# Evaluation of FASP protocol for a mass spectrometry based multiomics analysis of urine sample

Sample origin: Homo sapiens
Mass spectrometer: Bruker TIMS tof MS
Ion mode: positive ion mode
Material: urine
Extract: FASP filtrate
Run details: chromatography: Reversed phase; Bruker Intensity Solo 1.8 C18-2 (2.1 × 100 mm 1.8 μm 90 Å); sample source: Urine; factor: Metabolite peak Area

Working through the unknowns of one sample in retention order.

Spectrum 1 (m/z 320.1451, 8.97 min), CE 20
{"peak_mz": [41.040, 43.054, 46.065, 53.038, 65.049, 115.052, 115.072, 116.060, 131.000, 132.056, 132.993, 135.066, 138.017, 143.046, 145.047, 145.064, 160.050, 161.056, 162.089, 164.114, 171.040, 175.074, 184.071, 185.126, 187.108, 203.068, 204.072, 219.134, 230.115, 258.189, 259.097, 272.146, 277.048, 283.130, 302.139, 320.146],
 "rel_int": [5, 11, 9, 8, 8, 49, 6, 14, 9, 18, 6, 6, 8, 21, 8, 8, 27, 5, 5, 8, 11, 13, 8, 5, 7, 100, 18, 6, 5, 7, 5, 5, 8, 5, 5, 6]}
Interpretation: Best ion formula, uncertain: C17H22NO5+. This scan alone may not settle the call.
Assigned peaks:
41.040: C3H5+
43.054: C3H7+
46.065: C2H8N+
53.038: C4H5+
115.052: C9H7+
135.066: C5H11O4+
138.017: C6H4NO3+
145.047: C6H9O4+
145.064: C10H9O+
162.089: C10H12NO+
175.074: C11H11O2+
203.068: C12H11O3+
219.134: C14H19O2+
230.115: C14H16NO2+
259.097: C15H15O4+
302.139: C17H20NO4+
320.146: C17H22NO5+ precursor

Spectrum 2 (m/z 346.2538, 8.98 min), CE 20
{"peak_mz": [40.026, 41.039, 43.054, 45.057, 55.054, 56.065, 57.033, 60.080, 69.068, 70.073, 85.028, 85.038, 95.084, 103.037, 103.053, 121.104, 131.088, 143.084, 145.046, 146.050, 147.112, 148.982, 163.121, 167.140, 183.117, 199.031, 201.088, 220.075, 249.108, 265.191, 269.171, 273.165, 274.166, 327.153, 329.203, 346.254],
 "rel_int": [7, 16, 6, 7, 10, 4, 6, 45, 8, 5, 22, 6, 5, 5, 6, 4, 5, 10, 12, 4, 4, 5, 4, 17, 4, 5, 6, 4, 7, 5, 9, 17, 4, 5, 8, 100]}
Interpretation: Best ion formula, uncertain: C18H36NO5+. This scan alone may not settle the call.
Assigned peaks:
41.039: C3H5+
43.054: C3H7+
55.054: C4H7+
57.033: C3H5O+
60.080: C3H10N+
69.068: C5H9+
85.028: C4H5O2+
95.084: C7H11+
103.037: C4H7O3+
103.053: C8H7+
143.084: C11H11+
183.117: C14H15+
269.171: C15H25O4+
273.165: C14H25O5+
346.254: C18H36NO5+ precursor

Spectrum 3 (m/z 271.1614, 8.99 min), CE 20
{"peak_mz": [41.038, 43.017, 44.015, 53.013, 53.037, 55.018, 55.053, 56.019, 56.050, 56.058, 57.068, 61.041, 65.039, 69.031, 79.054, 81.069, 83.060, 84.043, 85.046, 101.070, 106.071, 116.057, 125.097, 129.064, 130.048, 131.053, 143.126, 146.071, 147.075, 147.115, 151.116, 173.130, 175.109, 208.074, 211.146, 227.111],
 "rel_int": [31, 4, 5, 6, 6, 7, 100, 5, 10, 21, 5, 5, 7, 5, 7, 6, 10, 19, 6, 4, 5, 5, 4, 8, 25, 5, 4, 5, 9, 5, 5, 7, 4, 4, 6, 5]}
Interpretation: A weak lead: FA 8:1 amide of glutamine, C13H22N2O4, [M+H]+.
Assigned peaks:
41.038: C3H5+
43.017: C2H3O+
53.013: C2HN2+
53.037: C4H5+
55.018: C3H3O+
55.053: C4H7+
56.050: C3H6N+
57.068: C4H9+
65.039: C5H5+
69.031: C4H5O+
79.054: C6H7+
81.069: C6H9+
83.060: C4H7N2+
84.043: C4H6NO+
101.070: C4H9N2O+
129.064: C5H9N2O2+
130.048: C5H8NO3+
147.075: C5H11N2O3+
147.115: C11H15+
175.109: C7H15N2O3+

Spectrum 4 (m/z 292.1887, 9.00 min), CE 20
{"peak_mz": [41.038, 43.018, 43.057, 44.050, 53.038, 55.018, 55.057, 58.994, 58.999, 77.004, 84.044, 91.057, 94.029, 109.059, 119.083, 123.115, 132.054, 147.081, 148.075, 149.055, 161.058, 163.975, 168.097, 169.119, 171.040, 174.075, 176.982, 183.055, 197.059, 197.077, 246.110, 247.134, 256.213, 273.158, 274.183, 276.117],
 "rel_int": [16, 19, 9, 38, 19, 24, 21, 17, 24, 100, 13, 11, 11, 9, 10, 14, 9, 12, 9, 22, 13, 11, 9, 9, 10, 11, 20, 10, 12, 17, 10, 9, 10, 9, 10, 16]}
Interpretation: Best ion formula, uncertain: C17H26NO3+. Some main peaks are unassigned, so the spectrum may be mixed.

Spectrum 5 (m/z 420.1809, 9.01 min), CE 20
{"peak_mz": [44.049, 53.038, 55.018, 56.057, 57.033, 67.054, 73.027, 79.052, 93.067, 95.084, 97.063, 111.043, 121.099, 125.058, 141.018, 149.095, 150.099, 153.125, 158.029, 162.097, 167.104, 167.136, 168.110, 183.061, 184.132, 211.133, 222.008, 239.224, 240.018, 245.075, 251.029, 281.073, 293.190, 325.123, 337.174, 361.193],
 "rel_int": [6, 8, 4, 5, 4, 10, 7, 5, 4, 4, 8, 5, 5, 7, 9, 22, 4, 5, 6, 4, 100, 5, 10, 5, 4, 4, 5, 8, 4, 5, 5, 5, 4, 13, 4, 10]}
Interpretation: Best ion formula, uncertain: C18H30NO10+. This scan alone may not settle the call.
Assigned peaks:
53.038: C4H5+
67.054: C5H7+
73.027: C3H5O2+
79.052: C6H7+
95.084: C7H11+
97.063: C6H9O+
111.043: C6H7O2+
121.099: C9H13+
125.058: C7H9O2+
141.018: C6H5O4+
149.095: C10H13O+
153.125: C10H17O+
158.029: C2H8NO7+
167.104: C10H15O2+
184.132: C10H18NO2+
211.133: C12H19O3+
325.123: C16H21O7+

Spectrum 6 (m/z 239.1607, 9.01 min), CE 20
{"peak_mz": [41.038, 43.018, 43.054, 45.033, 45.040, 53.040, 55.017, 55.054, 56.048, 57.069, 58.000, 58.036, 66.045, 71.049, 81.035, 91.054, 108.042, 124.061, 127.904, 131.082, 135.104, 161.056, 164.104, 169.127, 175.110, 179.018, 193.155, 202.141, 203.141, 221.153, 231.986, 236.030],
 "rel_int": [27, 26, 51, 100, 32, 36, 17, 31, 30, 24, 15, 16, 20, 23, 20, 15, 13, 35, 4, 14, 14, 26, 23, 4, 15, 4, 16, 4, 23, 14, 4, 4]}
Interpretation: The ion is C14H23O3+. This scan alone may not settle the call.
Assigned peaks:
41.038: C3H5+
43.018: C2H3O+
43.054: C3H7+
45.033: C2H5O+
53.040: C4H5+
55.017: C3H3O+
55.054: C4H7+
57.069: C4H9+
71.049: C4H7O+
81.035: C5H5O+
91.054: C7H7+
175.110: C12H15O+
203.141: C14H19O+
221.153: C14H21O2+

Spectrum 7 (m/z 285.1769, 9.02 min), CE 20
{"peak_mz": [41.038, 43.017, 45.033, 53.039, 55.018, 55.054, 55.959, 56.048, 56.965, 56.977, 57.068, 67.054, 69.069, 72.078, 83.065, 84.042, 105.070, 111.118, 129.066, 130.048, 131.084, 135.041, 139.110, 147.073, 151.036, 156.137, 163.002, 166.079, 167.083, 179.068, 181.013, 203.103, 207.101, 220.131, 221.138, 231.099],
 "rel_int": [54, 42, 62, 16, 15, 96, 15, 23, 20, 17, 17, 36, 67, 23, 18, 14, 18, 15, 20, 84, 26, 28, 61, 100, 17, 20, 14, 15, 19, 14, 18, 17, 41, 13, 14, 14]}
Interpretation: Best ion formula, uncertain: C14H25N2O4+. Likely class: Carboxylic acids and derivatives.
Assigned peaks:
41.038: C3H5+
43.017: C2H3O+
45.033: C2H5O+
53.039: C4H5+
55.018: C3H3O+
55.054: C4H7+
56.048: C3H6N+
57.068: C4H9+
67.054: C5H7+
69.069: C5H9+
105.070: C8H9+
111.118: C8H15+
129.066: C5H9N2O2+
130.048: C5H8NO3+
131.084: C10H11+
139.110: C9H15O+
156.137: C9H18NO+
167.083: C13H11+
203.103: C8H15N2O4+
207.101: C12H15O3+
220.131: C13H18NO2+

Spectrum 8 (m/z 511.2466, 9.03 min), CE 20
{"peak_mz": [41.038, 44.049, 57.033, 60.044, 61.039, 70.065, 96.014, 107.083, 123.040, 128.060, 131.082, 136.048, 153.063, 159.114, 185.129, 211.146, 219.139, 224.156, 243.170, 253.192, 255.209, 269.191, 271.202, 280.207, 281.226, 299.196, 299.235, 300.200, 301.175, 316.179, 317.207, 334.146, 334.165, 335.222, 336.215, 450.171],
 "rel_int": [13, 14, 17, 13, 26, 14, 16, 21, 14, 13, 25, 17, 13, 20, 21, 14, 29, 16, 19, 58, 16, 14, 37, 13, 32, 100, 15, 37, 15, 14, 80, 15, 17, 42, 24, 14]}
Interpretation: Low-mass fragments fit 70.065 C4H8N+, 60.044 C2H6NO+, 57.033 C3H5O+, 44.049 C2H6N+, 41.038 C3H5+. No formula scored well. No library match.

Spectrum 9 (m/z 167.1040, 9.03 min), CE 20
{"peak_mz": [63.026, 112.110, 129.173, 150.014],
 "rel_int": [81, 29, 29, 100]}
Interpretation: The ion is C10H15O2+. This scan alone may not settle the call. Some main peaks are unassigned, so the spectrum may be mixed.

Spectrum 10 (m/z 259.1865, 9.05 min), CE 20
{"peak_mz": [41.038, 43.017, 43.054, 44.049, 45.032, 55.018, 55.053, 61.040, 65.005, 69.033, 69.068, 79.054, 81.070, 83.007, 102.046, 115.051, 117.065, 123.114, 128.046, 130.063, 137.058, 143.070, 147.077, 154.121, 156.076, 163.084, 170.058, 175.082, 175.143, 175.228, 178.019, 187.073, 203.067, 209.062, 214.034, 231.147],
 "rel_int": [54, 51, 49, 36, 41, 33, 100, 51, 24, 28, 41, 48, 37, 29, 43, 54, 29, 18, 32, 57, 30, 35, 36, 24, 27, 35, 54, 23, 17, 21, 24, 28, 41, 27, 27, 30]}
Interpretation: Low-mass fragments fit 81.070 C6H9+, 69.068 C5H9+, 55.053 C4H7+, 55.018 C3H3O+, 45.032 C2H5O+, 44.049 C2H6N+, 43.054 C3H7+, 43.017 C2H3O+, 41.038 C3H5+. No formula scored well. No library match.

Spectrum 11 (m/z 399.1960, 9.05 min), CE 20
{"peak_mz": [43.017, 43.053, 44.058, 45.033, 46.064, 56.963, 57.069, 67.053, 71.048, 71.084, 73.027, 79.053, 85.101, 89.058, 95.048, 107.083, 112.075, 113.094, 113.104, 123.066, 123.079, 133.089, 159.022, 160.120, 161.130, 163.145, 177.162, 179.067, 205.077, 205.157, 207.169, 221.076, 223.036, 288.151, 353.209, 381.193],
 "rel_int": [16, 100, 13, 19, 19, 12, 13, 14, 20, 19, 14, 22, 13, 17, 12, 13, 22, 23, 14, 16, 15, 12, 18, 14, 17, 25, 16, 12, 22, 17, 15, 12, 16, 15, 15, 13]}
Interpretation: Low-mass fragments fit 89.058 C4H9O2+, 85.101 C6H13+, 73.027 C3H5O2+, 71.084 C5H11+, 57.069 C4H9+, 46.064 C2H8N+, 45.033 C2H5O+, 43.053 C3H7+, 43.017 C2H3O+. Tentative formulas, best first: C15H31N2O10+, score 0.19. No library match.

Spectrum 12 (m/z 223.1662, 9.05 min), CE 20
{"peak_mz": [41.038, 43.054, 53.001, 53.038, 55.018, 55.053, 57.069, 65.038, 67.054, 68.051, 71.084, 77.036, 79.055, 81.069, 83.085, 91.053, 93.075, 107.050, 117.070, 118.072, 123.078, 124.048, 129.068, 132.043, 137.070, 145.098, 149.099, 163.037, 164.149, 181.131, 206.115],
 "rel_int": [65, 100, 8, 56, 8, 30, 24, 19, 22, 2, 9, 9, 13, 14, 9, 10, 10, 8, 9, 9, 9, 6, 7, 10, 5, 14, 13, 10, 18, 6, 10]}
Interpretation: Likely formula C14H22O2 ([M+H]+, ion C14H23O2+). This scan alone may not settle the call.
Assigned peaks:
41.038: C3H5+
43.054: C3H7+
53.001: C3HO+
53.038: C4H5+
55.018: C3H3O+
55.053: C4H7+
57.069: C4H9+
65.038: C5H5+
67.054: C5H7+
71.084: C5H11+
79.055: C6H7+
81.069: C6H9+
83.085: C6H11+
91.053: C7H7+
107.050: C7H7O+
117.070: C9H9+
123.078: C8H11O+

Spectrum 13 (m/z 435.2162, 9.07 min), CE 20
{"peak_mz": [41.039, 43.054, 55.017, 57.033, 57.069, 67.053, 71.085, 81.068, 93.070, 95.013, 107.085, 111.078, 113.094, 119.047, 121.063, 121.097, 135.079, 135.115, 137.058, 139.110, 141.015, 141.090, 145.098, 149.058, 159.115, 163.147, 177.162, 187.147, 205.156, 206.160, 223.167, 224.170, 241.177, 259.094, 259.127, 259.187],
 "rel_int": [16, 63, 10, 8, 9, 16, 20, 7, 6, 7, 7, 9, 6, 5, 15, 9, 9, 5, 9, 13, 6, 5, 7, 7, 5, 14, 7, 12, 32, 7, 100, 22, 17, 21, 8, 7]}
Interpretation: Best ion formula, uncertain: C20H35O10+.
Assigned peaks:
41.039: C3H5+
43.054: C3H7+
55.017: C3H3O+
57.033: C3H5O+
57.069: C4H9+
67.053: C5H7+
71.085: C5H11+
81.068: C6H9+
93.070: C7H9+
95.013: C5H3O2+
107.085: C8H11+
111.078: C7H11O+
113.094: C7H13O+
119.047: C8H7O+
121.063: C8H9O+
135.079: C9H11O+
135.115: C10H15+
137.058: C8H9O2+
139.110: C9H15O+
141.090: C8H13O2+
149.058: C9H9O2+
159.115: C12H15+
163.147: C12H19+
177.162: C13H21+
187.147: C14H19+
205.156: C14H21O+
223.167: C14H23O2+
241.177: C14H25O3+
259.187: C14H27O4+

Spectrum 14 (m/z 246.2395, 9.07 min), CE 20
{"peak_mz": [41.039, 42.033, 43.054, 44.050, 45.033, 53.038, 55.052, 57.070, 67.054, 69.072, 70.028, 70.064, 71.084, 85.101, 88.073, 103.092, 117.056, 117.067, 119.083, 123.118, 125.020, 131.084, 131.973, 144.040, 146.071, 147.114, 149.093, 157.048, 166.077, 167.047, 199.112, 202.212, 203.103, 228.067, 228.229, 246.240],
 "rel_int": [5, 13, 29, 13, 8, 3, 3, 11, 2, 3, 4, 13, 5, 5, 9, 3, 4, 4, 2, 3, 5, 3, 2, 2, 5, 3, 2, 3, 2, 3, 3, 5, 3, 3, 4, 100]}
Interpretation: Best ion formula, uncertain: C14H32NO2+.
Ranked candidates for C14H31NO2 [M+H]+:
2-[decyl(2-hydroxyethyl)amino]ethanol, CCCCCCCCCCN(CCO)CCO (0.14)
something else (0.86)
Assigned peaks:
41.039: C3H5+
42.033: C2H4N+
43.054: C3H7+
44.050: C2H6N+
45.033: C2H5O+
53.038: C4H5+
57.070: C4H9+
67.054: C5H7+
70.064: C4H8N+
71.084: C5H11+
85.101: C6H13+
123.118: C9H15+
228.229: C14H30NO+
246.240: C14H32NO2+ precursor

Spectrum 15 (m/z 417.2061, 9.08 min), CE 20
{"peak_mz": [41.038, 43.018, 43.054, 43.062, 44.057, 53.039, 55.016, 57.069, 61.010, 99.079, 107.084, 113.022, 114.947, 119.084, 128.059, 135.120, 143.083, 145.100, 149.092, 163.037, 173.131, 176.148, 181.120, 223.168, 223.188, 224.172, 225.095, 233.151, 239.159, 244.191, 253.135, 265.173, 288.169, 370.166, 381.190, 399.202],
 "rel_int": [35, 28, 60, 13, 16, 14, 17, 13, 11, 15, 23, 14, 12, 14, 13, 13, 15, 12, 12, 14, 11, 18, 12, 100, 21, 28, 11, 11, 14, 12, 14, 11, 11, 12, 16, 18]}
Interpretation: Best ion formula, uncertain: C20H33O9+. This scan alone may not settle the call.
Assigned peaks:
41.038: C3H5+
43.018: C2H3O+
43.054: C3H7+
53.039: C4H5+
55.016: C3H3O+
57.069: C4H9+
99.079: C6H11O+
107.084: C8H11+
113.022: C5H5O3+
119.084: C9H11+
143.083: C11H11+
145.100: C11H13+
163.037: C9H7O3+
173.131: C13H17+
181.120: C11H17O2+
223.168: C14H23O2+
225.095: C8H17O7+
233.151: C15H21O2+
381.190: C20H29O7+
399.202: C20H31O8+
